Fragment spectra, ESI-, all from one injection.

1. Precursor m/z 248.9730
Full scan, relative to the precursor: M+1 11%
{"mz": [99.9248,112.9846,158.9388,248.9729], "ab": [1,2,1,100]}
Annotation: Likely inorganic or metal-containing ion. A better scan would help confirm this. (p = 0.78). Elutes at 16.1 min. Collision energy 25.

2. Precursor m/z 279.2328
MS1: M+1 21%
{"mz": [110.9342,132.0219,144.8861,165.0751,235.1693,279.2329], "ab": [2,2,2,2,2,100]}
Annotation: Tentative composition C18H31O2-. May be an in-source fragment. Elutes at 16.1 min. Collision energy 25.

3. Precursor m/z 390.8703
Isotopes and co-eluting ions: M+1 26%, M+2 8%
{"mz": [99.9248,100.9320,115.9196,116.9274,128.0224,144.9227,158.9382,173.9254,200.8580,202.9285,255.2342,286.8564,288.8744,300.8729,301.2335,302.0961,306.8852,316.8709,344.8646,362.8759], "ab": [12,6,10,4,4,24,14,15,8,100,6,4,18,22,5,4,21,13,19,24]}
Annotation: Likely inorganic or metal-containing ion. (p = 0.80). Elutes at 16.1 min. Collision energy 25.

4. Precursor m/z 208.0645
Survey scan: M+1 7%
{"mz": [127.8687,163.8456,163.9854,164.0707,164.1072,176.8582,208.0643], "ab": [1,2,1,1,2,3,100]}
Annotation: Likely inorganic or metal-containing ion. A better scan would help confirm this. (p = 0.78). Elutes at 16.1 min. Collision energy 25.

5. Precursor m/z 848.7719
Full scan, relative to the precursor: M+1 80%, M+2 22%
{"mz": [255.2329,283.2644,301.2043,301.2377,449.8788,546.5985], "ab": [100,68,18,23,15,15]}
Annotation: Tentative composition C53H102NO6-. A better scan would help confirm this. (p = 0.81). Elutes at 16.1 min. Collision energy 25.
Fragment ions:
- 255.2329: C16H31O2-
- 283.2644: C18H35O2-
- 301.2043: C19H27NO2-•
- 301.2377: C17H33O4-
- 546.5985: C38H76N-

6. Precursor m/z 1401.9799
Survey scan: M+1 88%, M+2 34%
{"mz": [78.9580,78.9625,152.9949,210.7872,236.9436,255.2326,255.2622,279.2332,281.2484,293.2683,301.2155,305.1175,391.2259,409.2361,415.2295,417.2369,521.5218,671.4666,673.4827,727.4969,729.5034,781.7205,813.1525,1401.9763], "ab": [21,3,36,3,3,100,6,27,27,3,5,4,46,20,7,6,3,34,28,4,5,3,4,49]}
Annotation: Tentative composition C77H143O17P2-. A better scan would help confirm this. (p = 0.71). Elutes at 16.1 min. Collision energy 25.
Fragment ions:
- 78.9580: O3P-
- 152.9949: C3H6O5P-
- 255.2326: C16H31O2-
- 279.2332: C18H31O2-
- 281.2484: C18H33O2-
- 391.2259: C19H36O6P-
- 409.2361: C19H38O7P-
- 1401.9763: precursor

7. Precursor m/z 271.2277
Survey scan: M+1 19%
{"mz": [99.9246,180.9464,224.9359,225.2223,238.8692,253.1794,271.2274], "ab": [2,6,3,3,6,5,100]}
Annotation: Tentative composition C16H31O3-. Elutes at 16.1 min. Collision energy 25.

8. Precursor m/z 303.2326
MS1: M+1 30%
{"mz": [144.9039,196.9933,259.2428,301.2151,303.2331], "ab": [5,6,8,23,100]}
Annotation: Tentative composition C20H31O2-. A better scan would help confirm this. Elutes at 16.1 min. Collision energy 25.

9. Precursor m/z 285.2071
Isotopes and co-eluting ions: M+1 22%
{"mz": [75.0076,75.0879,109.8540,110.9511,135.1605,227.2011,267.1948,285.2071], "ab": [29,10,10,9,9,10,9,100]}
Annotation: Tentative composition C16H29O4-. Elutes at 16.2 min. Collision energy 25.

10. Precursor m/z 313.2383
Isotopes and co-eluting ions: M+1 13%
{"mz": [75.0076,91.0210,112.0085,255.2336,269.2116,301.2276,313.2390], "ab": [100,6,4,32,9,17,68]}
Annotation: C18H33O4-; most likely C18H34O4 as [M-H]-. No structure assigned. Elutes at 16.2 min. Collision energy 25.

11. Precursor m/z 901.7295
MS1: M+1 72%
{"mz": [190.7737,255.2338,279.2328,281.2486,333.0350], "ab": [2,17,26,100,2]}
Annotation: The ion is C59H97O6-. Class: Glycerolipids. (p = 0.91). Elutes at 16.2 min. Collision energy 25.
Fragment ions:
- 279.2328: C18H31O2-
- 281.2486: C18H33O2-

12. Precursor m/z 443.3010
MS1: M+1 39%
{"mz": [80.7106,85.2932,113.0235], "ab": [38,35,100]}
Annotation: Tentative composition C24H43O7-. A better scan would help confirm this. (p = 0.80). Elutes at 16.3 min. Collision energy 25.
Fragment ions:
- 113.0235: C5H5O3-

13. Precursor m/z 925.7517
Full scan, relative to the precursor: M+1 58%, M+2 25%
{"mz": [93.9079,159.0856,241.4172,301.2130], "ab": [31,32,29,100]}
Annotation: The ion is C58H101O8-. A better scan would help confirm this. Much of the strong signal is not assigned to this ion. Elutes at 16.3 min. Collision energy 25.

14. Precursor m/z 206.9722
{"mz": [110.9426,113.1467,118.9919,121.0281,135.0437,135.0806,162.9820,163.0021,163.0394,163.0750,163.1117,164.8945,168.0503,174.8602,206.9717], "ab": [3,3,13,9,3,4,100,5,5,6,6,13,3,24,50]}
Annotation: Likely inorganic or metal-containing ion. A better scan would help confirm this. (p = 0.78) The spectrum may be mixed. Elutes at 16.3 min. Collision energy 25.

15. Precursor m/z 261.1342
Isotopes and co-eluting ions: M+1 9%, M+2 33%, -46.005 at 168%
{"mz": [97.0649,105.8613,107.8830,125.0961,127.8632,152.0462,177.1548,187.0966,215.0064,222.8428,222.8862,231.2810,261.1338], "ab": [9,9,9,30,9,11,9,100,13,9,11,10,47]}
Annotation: Tentative composition C12H21O6-. (p = 0.85). Elutes at 16.4 min. Collision energy 25.
Fragment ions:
- 97.0649: C6H9O-
- 125.0961: C8H13O-
- 187.0966: C9H15O4- (C3H6O2 lost)
- 261.1338: precursor

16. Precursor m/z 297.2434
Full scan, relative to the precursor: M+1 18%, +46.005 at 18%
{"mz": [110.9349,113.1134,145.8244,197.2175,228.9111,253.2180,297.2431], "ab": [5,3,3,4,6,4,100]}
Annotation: Tentative composition C18H33O3-. A better scan would help confirm this. Elutes at 16.4 min. Collision energy 25.

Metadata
Organism or sample type: Mus musculus
Instrument: Thermo Q Exactive Plus Orbitrap
Run details: method: negative mode, reversed phase C18; material: liver; genotype: wild type; time: 3 h NAC; treatment: 24 h fasting then N-acetylcysteine; chromatography: Reversed phase; ACQUITY UPLC CSH C18 (100 x 2.1mm,1.7um)
Title: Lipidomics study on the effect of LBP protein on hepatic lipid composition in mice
